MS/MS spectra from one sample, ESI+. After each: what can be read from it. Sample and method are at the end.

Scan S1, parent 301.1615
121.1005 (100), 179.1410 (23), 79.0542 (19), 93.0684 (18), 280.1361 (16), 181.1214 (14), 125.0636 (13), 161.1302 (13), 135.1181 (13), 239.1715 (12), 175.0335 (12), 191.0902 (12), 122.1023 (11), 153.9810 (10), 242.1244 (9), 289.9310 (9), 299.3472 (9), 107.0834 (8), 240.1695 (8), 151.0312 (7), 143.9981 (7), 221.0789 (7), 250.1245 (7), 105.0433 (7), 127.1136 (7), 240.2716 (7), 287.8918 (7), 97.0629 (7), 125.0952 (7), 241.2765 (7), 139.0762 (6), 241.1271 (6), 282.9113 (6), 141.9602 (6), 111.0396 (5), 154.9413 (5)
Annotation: By mass alone: 121.1005 C9H13+, 79.0542 C6H7+. It comes off at 4.6 min.

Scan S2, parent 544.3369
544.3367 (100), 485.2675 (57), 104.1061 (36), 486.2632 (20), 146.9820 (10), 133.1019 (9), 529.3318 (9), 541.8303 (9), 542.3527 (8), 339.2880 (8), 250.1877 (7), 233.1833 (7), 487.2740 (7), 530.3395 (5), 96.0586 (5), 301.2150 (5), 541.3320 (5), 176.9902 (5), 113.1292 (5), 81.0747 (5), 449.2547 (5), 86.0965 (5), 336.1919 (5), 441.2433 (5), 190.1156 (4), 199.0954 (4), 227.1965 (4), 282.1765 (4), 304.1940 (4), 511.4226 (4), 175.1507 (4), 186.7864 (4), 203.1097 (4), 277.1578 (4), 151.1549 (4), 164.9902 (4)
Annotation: Ion formula probably C26H52NNaO7P+. It comes off at 6.0 min.

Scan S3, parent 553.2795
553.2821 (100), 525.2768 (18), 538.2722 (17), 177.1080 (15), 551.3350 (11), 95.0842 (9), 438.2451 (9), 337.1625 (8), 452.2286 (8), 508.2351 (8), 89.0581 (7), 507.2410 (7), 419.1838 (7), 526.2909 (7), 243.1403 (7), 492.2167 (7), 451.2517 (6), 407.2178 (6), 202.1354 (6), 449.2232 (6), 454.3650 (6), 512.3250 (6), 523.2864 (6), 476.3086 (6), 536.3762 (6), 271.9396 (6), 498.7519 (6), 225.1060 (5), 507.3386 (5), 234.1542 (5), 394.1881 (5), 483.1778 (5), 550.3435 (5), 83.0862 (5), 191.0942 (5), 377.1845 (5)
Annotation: Mass differences fit C6H10O4 to 407.2178. By mass alone: 95.0842 C7H11+. It comes off at 5.8 min.

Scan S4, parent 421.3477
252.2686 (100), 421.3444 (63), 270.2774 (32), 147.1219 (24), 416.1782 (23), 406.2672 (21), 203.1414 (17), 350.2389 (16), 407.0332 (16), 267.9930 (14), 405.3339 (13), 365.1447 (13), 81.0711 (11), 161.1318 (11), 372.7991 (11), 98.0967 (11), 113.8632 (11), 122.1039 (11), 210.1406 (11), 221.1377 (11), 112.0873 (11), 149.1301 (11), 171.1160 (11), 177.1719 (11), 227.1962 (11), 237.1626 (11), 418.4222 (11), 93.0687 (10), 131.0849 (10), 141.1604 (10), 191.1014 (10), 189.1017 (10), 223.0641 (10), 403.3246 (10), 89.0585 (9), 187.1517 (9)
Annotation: Ion formula probably C30H45O+. Possibly formed in the source. Some main peaks are unassigned, so the spectrum may be mixed. It comes off at 5.7 min.

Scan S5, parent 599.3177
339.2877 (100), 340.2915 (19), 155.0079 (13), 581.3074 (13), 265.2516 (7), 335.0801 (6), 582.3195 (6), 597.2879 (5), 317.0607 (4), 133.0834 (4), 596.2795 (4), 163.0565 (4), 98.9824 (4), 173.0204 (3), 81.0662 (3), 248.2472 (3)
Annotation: Tentatively the lipid LPI 18:1 (C27H51O12P, [M+H]+). A better scan would help confirm this. It comes off at 5.4 min.
Peaks:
m/z 581.3074 C27H50O11P+ (H2O lost)
m/z 339.2877 C21H39O3+
m/z 265.2516 C18H33O+

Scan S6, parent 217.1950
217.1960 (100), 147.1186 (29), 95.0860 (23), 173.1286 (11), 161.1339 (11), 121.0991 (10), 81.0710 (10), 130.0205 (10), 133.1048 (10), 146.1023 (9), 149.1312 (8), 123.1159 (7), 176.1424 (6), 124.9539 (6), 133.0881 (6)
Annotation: Mass differences fit C5H8 to 149.1312. By mass alone: 149.1312 C11H17+, 123.1159 C9H15+. It comes off at 7.1 min.

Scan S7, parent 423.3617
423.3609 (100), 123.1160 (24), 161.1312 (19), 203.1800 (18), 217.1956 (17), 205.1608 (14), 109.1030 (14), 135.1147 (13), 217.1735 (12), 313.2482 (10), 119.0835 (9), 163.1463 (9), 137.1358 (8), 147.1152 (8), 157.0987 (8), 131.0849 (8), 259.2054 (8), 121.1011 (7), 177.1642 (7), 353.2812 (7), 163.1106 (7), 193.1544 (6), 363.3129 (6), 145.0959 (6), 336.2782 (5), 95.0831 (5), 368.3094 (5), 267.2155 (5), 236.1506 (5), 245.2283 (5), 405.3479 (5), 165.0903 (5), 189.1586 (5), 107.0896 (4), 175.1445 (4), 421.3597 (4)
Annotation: The ion is C30H47O+. It comes off at 7.3 min.

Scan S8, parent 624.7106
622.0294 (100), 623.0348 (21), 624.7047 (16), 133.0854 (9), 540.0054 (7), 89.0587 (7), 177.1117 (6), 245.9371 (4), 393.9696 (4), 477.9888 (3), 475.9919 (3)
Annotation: By mass alone: 133.0854 C6H13O3+, 89.0587 C4H9O2+. It comes off at 6.1 min.

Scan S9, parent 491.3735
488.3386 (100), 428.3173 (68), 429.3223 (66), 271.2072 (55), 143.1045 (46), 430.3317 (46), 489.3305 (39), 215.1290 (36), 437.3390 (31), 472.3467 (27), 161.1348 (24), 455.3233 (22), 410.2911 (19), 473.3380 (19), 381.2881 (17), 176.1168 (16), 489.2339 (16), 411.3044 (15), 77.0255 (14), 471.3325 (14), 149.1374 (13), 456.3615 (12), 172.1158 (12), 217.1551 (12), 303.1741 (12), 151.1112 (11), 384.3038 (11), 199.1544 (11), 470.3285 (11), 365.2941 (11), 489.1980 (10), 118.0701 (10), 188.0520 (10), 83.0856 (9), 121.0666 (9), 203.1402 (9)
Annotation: Mass differences fit 3 H2O to 437.3390. By mass alone: 151.1112 C10H15O+, 83.0856 C6H11+. It comes off at 4.7 min.

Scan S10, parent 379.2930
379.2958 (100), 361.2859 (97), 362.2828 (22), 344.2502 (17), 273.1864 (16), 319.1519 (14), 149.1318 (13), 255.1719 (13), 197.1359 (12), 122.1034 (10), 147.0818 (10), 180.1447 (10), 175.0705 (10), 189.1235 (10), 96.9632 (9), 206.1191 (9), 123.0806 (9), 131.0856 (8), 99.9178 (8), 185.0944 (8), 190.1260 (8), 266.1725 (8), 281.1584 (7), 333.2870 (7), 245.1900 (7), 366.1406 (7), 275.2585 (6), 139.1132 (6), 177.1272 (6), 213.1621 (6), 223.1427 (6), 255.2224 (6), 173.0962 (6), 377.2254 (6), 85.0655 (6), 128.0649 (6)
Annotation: By mass alone: 149.1318 C11H17+, 131.0856 C10H11+. It comes off at 4.5 min.

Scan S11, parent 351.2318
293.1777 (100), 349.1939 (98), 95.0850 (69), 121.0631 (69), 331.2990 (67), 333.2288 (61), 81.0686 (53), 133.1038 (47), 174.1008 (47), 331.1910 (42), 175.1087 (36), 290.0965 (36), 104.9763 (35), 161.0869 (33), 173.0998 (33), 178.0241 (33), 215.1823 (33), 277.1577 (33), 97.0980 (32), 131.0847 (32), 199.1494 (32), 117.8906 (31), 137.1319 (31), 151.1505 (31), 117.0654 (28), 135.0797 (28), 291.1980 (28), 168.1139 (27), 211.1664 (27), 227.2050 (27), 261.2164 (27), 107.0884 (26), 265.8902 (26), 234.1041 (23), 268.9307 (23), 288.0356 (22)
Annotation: By mass alone: 174.1008 C10H12N3+, 137.1319 C10H17+, 135.0797 C9H11O+, 131.0847 C10H11+, 117.0654 C4H9N2O2+, 95.0850 C7H11+. It comes off at 5.5 min.

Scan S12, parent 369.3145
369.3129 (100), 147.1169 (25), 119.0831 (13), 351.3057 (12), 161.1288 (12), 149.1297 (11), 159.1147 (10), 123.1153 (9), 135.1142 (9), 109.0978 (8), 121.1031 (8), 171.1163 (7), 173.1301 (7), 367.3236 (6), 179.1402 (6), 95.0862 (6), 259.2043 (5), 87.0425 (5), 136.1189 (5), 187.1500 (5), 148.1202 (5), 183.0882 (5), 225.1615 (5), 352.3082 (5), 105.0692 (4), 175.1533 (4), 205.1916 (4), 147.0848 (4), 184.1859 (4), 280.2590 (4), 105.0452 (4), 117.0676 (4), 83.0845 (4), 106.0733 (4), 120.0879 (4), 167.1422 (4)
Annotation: Tentatively the lipid FA 26:5 (C26H42O2, [M+H-H2O]+). It comes off at 7.1 min.

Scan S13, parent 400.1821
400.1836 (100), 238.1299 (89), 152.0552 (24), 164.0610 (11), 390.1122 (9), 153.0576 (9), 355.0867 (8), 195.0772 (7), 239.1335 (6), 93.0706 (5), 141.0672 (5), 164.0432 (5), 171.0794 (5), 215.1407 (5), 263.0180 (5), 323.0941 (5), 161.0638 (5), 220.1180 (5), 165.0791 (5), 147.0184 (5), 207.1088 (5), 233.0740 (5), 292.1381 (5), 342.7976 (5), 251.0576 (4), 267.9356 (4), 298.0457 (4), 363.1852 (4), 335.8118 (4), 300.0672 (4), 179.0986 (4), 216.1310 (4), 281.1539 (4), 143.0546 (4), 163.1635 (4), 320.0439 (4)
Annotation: Ion formula probably C19H27N3NaO5+. This ion alone may not settle the call. It comes off at 2.1 min.
Peaks:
m/z 400.1836 C19H27N3NaO5+ precursor
m/z 238.1299 C13H17N3Na+
m/z 216.1310 C7H19N3NaO3+
m/z 207.1088 C9H16N2NaO2+
m/z 195.0772 C12H12NaO+
m/z 171.0794 C12H11O+
m/z 164.0610 C13H8+•
m/z 152.0552 C4H10NO5+

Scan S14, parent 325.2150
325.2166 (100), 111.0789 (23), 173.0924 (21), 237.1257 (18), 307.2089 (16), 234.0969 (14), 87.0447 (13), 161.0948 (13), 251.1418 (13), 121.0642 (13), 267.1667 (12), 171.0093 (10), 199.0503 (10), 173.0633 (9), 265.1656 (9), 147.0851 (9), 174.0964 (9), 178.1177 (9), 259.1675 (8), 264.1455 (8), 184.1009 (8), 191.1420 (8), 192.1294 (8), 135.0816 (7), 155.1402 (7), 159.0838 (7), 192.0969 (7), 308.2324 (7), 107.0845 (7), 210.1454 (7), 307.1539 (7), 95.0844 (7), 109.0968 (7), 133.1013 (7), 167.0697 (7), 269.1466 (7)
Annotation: By mass alone: 121.0642 C8H9O+, 107.0845 C8H11+, 95.0844 C7H11+. It comes off at 4.2 min.

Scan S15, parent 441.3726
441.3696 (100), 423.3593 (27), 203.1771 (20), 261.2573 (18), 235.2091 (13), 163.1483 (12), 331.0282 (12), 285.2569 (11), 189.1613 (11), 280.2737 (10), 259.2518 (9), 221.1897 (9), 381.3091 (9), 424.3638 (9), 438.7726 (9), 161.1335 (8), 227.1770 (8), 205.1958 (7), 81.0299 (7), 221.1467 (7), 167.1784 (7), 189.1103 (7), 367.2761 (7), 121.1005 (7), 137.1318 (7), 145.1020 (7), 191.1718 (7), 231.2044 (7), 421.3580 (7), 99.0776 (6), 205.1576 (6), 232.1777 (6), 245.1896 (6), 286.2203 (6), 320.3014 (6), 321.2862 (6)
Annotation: The ion is C30H49O2+. It comes off at 7.3 min.

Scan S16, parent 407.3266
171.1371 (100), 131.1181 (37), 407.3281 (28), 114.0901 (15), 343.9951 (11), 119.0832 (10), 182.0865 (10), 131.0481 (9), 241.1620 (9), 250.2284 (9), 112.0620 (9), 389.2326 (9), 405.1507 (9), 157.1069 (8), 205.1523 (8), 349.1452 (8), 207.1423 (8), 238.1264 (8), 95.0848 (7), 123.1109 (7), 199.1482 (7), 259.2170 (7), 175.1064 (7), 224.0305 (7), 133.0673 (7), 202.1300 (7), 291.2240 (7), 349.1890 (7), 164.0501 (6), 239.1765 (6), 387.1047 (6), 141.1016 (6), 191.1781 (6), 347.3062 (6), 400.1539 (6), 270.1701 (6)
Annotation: Ion formula probably C24H43N2O3+. It comes off at 4.9 min.
Peaks:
m/z 407.3281 C24H43N2O3+ precursor
m/z 191.1781 C14H23+
m/z 175.1064 C7H15N2O3+
m/z 171.1371 C10H19O2+
m/z 141.1016 C7H13N2O+
m/z 131.0481 C9H7O+
m/z 114.0901 C6H12NO+
m/z 95.0848 C7H11+

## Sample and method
Sample origin: Homo sapiens
MS platform: maXis
Study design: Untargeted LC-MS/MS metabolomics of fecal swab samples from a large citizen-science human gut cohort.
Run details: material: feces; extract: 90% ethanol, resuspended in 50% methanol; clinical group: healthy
Study: AmericanGut3K dataset
Tags: Fecal
Accession: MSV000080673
